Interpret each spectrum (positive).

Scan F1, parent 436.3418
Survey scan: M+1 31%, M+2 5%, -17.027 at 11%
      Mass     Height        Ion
   57.0700        121    C4H9+
   71.0854        165   C5H11+
   84.0890         12
   92.0091         56
  149.0229        999  C8H5O3+
  156.0209         13
  167.0336        161  C8H7O4+
  338.3285         14
Assignment: C26H46NO4+; most likely C26H42O4 as [M+NH4]+. No structure assigned. Retention time: 27.9 min. CE 30.
Possible structures for C26H42O4 [M+NH4]+ (probability): Dinonyl phthalate, CCCCCCCCCOC(=O)c1ccccc1C(=O)OCCCCCCCCC 11%; Octyl decyl phthalate, CCCCCCCCCCOC(=O)c1ccccc1C(=O)OCCCCCCCC 5%; 1-O-heptyl 2-O-undecyl benzene-1,2-dicarboxylate, CCCCCCCCCCCOC(=O)c1ccccc1C(=O)OCCCCCCC 4%; bis(2-ethylheptyl) benzene-1,2-dicarboxylate, CCCCCC(CC)COC(=O)c1ccccc1C(=O)OCC(CC)CCCCC 3%; none of these 77%

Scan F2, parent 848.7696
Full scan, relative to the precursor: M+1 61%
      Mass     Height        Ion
   67.0540        311    C5H7+
   69.0699        173    C5H9+
   71.0853        258   C5H11+
   81.0697        613    C6H9+
   83.0853        476   C6H11+
   85.1009        258   C6H13+
   92.0075        277
   93.0700        175    C7H9+
   95.0855        690   C7H11+
   97.1010        330   C7H13+
  109.1011        493   C8H13+
  121.1011        275   C9H13+
  135.1166        283  C10H15+
  137.1315        192  C10H17+
  491.4081        151 C31H55O4+
  549.4820        999
  575.4988        739
  577.5204        750
Assignment: Ion formula C53H102NO6+; adduct and structure open. Likely class: Glycerolipids. Retention time: 27.9 min. CE 30.

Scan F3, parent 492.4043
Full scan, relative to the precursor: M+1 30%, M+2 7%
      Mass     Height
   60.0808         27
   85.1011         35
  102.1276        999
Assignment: Ion formula probably C30H54NO4+. Retention time: 28.0 min. CE 30.

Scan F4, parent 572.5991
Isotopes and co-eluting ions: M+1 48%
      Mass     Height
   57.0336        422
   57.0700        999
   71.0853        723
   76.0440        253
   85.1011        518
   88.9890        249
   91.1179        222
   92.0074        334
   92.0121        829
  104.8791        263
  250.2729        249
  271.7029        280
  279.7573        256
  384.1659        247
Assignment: Fragments with one fitting formula: 85.1011 C6H13+, 71.0853 C5H11+, 57.0700 C4H9+, 57.0336 C3H5O+. Retention time: 28.0 min. CE 30.

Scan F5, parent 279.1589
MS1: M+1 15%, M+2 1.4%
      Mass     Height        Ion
   57.0700         51    C4H9+
   71.0854         57   C5H11+
  149.0231        999  C8H5O3+
  167.0336         40  C8H7O4+
Assignment: [M+H]+ of C16H22O4; best candidate, uncertain: MEHP, CCCCC(CC)COC(=O)c1ccccc1C(=O)O. Retention time: 28.0 min. CE 30.
Possible structures for C16H22O4 [M+H]+ (probability): MEHP, CCCCC(CC)COC(=O)c1ccccc1C(=O)O 67%; Octyl hydrogen phthalate, CCCCCCCCOC(=O)c1ccccc1C(=O)O 4%; none of these 29%

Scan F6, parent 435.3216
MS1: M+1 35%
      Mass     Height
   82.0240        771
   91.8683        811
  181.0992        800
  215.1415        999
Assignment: Ion formula probably C25H43N2O4+. Much of the strong signal is not assigned to this ion. Retention time: 28.0 min. CE 30.

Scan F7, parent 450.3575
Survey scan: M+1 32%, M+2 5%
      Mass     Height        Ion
   57.0698         11
   60.0808        999  C3H10N+
   65.9021         12
   71.0856         19
   92.0081         20
   92.0126         18
   92.0597         11
  103.8558         11
  149.0231         82  C8H5O3+
  207.7591         14
  240.9548         13
  287.1695         12
  335.8687         14
  349.0905         12
Assignment: Ion formula C27H48NO4+; adduct and structure open. This scan alone may not settle the call. Retention time: 28.0 min. CE 30.

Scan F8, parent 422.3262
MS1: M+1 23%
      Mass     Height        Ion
   57.0701         64    C4H9+
   71.0854        120   C5H11+
   81.8952         46
   88.8834         55
   92.0055         61
   92.0112        247
  102.1276         99
  149.0229        999  C8H5O3+
  167.0335        121  C8H7O4+
  171.9553         63
  249.8197         62
  286.7021         64
  343.2504         64
Assignment: C25H44NO4+; most likely C25H40O4 as [M+NH4]+. No structure assigned. Likely class: Benzene and substituted derivatives. Retention time: 28.0 min. CE 30.

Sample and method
Organism: Mus musculus
MS platform: Thermo Q Exactive Orbitrap
Cobalamin: 500 nM
Strain: 3T3-L1
Genotype: Bckdha knockout
Treatment: iso-FA 16:0[D7] tracer
Material: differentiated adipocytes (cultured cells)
Dose: 100 uM
Time: 96 h
Study: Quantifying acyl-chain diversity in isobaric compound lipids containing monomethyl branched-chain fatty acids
